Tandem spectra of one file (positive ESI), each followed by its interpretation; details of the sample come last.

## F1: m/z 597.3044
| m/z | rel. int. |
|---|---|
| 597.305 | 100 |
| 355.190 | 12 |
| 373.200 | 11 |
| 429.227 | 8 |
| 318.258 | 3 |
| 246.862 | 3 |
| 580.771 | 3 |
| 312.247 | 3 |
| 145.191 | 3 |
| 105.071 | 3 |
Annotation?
Ion formula probably C32H46NaO9+. Estimated probability 0.72. Elutes at 288 s.
Peak formulas, by exact mass: 105.071 C8H9+; 355.190 C20H28NaO4+; 373.200 C20H30NaO5+; 597.305 C32H46NaO9+ precursor

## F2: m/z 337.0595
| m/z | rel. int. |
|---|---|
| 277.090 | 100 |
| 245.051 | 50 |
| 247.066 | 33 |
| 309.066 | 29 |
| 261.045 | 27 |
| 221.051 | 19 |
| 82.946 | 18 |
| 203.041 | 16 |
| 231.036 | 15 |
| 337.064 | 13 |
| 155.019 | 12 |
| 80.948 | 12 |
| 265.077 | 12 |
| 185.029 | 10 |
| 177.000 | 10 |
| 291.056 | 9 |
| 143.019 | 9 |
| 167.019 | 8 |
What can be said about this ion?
Losses from the precursor: CO to 309.066. Elutes at 47 s.

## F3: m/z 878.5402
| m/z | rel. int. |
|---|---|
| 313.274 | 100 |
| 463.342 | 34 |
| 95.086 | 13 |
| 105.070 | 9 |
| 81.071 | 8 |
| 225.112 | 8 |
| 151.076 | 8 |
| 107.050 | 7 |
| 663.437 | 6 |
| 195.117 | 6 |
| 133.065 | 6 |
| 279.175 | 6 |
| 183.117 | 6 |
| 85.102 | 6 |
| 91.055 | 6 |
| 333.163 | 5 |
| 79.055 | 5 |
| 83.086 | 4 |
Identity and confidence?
Fragments with one fitting formula: 151.076 C9H11O2+, 107.050 C7H7O+, 105.070 C8H9+, 95.086 C7H11+, 91.055 C7H7+, 81.071 C6H9+. Elutes at 495 s.

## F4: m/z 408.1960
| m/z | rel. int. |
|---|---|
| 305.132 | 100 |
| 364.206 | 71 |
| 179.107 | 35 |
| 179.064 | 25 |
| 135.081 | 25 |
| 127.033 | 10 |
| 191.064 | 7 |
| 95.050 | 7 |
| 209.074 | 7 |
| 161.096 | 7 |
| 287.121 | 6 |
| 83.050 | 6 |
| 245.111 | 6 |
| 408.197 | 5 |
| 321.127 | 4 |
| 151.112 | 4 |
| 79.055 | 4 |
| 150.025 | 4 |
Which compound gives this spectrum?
Fragments with one fitting formula: 161.096 C11H13O+, 135.081 C9H11O+, 95.050 C6H7O+, 83.050 C5H7O+. Formula candidates: C20H30N3O4S+ 0.15. Elutes at 156 s.

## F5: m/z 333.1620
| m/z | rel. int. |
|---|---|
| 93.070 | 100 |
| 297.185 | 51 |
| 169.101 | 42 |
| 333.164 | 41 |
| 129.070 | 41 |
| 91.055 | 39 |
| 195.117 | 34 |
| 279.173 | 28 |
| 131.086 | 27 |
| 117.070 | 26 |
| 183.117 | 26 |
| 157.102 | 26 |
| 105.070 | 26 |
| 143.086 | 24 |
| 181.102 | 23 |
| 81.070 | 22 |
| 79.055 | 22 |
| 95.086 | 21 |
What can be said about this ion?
Losses from the precursor: HCl to 297.185. Fragments with one fitting formula: 169.101 C13H13+, 157.102 C12H13+, 143.086 C11H11+, 131.086 C10H11+, 129.070 C10H9+, 117.070 C9H9+, 105.070 C8H9+, 95.086 C7H11+, 93.070 C7H9+, 91.055 C7H7+, 81.070 C6H9+, 79.055 C6H7+. Formula candidates: C20H26ClO2+ 0.48. Elutes at 268 s.

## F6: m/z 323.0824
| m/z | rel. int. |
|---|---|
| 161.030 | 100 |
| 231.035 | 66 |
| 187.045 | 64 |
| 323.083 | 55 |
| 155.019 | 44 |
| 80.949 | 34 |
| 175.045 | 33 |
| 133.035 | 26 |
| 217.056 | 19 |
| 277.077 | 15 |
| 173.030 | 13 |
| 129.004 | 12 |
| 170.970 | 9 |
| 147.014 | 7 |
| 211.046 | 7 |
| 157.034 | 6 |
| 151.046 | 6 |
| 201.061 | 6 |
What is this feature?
Losses from the precursor: CH2O2 to 277.077, C6H10O5 to 161.030. Elutes at 39 s.

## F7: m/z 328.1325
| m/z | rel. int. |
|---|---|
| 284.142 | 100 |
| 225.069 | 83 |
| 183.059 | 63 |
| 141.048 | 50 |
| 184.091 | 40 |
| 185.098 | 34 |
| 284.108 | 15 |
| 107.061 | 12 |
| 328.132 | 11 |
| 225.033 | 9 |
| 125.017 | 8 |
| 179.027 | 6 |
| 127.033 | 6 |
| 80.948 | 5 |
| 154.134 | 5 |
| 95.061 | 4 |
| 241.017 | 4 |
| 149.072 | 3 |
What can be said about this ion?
Losses from the precursor: CO2 to 284.142. Fragments with one fitting formula: 154.134 C8H16N3+, 107.061 C6H7N2+. Elutes at 52 s.

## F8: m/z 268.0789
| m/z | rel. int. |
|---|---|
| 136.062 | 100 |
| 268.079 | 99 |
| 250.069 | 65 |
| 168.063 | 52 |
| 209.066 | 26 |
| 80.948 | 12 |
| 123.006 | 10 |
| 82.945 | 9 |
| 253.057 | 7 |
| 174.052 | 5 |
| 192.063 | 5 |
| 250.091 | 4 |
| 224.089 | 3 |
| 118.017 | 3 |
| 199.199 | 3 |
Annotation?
Likely formula C10H15NO6 ([M+Na]+, ion C10H15NNaO6+). Class: Carboxylic acids and derivatives. This ion alone may not settle the call. Estimated probability 0.91. Elutes at 40 s.
Peak formulas, by exact mass: 123.006 C4H4NaO3+; 168.063 C6H11NNaO3+; 192.063 C8H11NNaO3+; 250.069 C10H13NNaO5+; 268.079 C10H15NNaO6+ precursor

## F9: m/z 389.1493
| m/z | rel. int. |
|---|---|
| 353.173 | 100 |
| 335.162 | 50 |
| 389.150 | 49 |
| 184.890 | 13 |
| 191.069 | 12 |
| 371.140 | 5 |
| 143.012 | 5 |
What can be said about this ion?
Losses from the precursor: HCl to 353.173. Elutes at 310 s.

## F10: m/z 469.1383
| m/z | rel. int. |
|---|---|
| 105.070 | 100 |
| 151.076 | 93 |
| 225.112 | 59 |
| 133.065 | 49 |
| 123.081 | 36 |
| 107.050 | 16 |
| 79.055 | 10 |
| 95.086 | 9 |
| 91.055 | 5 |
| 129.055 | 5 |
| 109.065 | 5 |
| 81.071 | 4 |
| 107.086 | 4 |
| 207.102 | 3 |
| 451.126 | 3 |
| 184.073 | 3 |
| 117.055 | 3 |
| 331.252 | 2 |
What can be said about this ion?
Fragments with one fitting formula: 129.055 C6H9O3+, 123.081 C8H11O+, 107.050 C7H7O+, 105.070 C8H9+, 95.086 C7H11+, 79.055 C6H7+. Formula candidates: C27H21N2O6+ 0.10. Elutes at 193 s.

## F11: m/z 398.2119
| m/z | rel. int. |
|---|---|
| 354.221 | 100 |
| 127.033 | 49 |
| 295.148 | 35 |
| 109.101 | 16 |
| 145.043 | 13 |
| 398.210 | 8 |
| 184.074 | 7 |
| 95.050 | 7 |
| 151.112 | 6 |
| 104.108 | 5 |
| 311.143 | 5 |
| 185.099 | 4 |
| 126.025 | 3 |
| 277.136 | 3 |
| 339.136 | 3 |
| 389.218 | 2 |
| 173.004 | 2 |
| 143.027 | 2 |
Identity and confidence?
Fragments with one fitting formula: 151.112 C10H15O+, 109.101 C8H13+, 104.108 C5H14NO+, 95.050 C6H7O+. Elutes at 159 s.

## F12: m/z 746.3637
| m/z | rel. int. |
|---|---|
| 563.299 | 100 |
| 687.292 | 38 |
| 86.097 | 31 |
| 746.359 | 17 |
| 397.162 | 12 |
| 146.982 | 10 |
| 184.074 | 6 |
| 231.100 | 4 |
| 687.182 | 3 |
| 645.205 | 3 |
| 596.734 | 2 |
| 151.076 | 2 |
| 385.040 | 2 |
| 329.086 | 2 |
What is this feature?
Losses from the precursor: C3H9N to 687.292. Fragments with one fitting formula: 86.097 C5H12N+. Formula candidates: C37H58NNaO11P+ 0.10. Elutes at 285 s.

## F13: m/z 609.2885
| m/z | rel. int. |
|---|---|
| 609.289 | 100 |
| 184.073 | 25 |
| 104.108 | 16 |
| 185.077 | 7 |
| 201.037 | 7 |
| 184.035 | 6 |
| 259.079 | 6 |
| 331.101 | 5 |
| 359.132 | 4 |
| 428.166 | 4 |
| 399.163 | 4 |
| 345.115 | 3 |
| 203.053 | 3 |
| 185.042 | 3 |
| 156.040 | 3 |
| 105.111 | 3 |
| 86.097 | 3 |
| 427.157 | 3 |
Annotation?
Fragments with one fitting formula: 104.108 C5H14NO+, 86.097 C5H12N+. Elutes at 224 s.

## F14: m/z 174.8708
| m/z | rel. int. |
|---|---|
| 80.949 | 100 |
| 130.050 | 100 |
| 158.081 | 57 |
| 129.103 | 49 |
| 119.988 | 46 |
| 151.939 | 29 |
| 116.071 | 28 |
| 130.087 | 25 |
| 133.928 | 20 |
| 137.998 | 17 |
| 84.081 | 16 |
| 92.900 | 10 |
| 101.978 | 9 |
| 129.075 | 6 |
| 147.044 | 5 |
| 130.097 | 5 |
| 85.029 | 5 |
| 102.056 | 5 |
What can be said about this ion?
Not annotated. Elutes at 46 s.

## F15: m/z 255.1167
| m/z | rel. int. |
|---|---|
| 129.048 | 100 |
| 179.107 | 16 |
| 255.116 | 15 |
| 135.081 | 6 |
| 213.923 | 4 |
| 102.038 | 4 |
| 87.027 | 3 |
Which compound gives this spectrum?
Ion formula probably C12H19N2O2S+. Estimated probability 0.50. Elutes at 155 s.
Peak formulas, by exact mass: 102.038 C4H8NS+; 129.048 C5H9N2S+; 135.081 C9H11O+; 179.107 C11H15O2+; 255.116 C12H19N2O2S+ precursor

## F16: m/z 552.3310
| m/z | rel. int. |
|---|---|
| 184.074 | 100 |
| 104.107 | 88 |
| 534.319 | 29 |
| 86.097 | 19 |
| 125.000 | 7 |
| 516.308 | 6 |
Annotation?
A weak lead: LPC 18:2;O2, C26H50NO9P, [M+H]+. Estimated probability 0.91. Elutes at 238 s.
Peak formulas, by exact mass: 86.097 C5H12N+; 104.107 C5H14NO+; 125.000 C2H6O4P+; 184.074 C5H15NO4P+; 534.319 C26H49NO8P+

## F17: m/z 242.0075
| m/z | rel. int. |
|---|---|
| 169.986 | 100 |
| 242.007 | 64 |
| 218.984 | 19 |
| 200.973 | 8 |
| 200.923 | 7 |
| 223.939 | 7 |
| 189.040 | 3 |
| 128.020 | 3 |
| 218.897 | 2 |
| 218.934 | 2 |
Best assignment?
Reads as inorganic or metal-containing ion. Estimated probability 0.65. Elutes at 47 s.

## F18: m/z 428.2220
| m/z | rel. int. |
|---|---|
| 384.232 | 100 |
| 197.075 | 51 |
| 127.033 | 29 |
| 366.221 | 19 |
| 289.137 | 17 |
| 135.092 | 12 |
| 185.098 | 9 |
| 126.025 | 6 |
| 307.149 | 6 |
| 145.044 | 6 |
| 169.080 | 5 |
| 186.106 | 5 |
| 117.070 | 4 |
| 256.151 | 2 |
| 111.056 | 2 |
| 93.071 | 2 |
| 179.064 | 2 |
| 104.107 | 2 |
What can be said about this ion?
Losses from the precursor: CO2 to 384.232. Formula candidates: C20H34N3O5S+ 0.76. The first would be C20H33N3O5S as [M+H]+. Under C20H34N3O5S+: main product ions: 384.232 C19H34N3O3S+, 366.221 C19H32N3O2S+, 307.149 C16H23N2O2S+, 197.075 C9H13N2OS+, 186.106 C8H16N3S+, 169.080 C8H13N2S+, 145.044 C5H9N2OS+, 135.092 C8H11N2+, 127.033 C5H7N2S+. Elutes at 61 s.

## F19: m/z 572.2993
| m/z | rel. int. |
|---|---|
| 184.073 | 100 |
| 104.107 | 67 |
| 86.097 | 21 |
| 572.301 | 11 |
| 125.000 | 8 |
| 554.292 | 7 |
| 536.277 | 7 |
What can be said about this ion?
Fragments with one fitting formula: 104.107 C5H14NO+, 86.097 C5H12N+. Elutes at 247 s.

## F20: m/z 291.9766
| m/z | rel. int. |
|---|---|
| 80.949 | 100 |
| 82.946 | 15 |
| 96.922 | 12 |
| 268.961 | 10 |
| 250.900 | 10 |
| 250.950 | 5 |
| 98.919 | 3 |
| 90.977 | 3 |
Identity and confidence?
Reads as inorganic or metal-containing ion. Estimated probability 0.80. Elutes at 35 s.

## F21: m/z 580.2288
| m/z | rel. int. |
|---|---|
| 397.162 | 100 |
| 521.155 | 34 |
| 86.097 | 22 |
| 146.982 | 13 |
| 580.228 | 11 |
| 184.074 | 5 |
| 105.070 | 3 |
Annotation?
Losses from the precursor: C3H9N to 521.155. Fragments with one fitting formula: 86.097 C5H12N+. Formula candidates: C26H40NNaO10P+ 0.26. Elutes at 230 s.

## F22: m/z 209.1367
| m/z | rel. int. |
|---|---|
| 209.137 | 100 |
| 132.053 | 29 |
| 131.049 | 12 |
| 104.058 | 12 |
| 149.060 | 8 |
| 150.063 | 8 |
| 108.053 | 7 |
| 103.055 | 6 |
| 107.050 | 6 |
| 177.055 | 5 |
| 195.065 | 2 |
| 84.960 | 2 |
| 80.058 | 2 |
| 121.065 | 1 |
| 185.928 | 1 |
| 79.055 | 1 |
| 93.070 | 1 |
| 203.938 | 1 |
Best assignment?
Ion formula C12H18NO2+; adduct and structure open. The selected precursor is its M+1 isotope peak. Elutes at 95 s.

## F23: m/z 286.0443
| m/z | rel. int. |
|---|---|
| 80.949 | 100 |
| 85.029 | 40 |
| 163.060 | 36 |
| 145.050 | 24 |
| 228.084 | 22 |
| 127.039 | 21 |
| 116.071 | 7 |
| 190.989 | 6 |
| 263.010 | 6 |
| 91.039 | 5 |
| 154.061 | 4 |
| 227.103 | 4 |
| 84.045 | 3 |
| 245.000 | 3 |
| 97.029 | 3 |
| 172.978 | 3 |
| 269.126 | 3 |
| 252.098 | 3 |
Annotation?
Fragments with one fitting formula: 127.039 C6H7O3+, 91.039 C3H7O3+, 85.029 C4H5O2+. Elutes at 49 s.

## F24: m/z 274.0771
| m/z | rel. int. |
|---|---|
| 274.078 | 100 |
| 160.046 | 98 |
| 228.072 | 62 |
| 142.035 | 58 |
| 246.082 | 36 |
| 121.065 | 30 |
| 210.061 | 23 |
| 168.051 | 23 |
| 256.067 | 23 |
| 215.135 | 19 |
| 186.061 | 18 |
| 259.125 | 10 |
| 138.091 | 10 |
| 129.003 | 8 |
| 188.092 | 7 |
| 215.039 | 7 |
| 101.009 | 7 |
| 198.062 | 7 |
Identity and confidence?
Losses from the precursor: CO to 246.082, CH2O2 to 228.072, CH2O2 + H2O to 210.061, C5H8O4 to 142.035. Elutes at 48 s.

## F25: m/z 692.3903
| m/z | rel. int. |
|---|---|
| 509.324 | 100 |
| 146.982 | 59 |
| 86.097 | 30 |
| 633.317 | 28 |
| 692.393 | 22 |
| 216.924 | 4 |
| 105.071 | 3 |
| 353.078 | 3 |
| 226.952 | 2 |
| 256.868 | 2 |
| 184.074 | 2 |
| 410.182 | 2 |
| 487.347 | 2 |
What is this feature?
Fragments with one fitting formula: 86.097 C5H12N+. Formula candidates: C35H60NNaO9P+ 0.44. Elutes at 404 s.

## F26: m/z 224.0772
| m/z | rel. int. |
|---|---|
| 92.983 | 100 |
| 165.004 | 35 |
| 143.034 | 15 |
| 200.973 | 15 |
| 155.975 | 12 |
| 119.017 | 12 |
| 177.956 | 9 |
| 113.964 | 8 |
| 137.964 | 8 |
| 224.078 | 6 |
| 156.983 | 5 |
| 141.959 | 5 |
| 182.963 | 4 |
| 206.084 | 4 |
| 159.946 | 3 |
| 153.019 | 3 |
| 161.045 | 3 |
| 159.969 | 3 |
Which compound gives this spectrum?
Losses from the precursor: C3H9N to 165.004. Formula candidates: C8H18NO2S2+ 0.19. Elutes at 63 s.

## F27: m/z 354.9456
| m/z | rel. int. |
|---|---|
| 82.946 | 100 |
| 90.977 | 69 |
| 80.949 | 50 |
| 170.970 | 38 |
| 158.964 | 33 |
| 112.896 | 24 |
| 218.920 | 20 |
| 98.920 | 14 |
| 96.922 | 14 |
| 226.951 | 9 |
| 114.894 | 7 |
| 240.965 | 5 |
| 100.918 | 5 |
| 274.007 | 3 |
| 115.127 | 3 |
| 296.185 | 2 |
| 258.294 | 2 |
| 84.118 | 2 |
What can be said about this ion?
Reads as inorganic or metal-containing ion. Estimated probability 0.65. Elutes at 35 s.

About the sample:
Organism: Stachytarpheta cayennensis
Instrument: Q Exactive
Preparation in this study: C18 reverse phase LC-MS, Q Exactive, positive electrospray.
Latitude and longitude as deposited: 21.64 N, 158.07 W
Material: plant
Method: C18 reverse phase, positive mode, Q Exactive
Extract: methanol-water (4:1)
Title: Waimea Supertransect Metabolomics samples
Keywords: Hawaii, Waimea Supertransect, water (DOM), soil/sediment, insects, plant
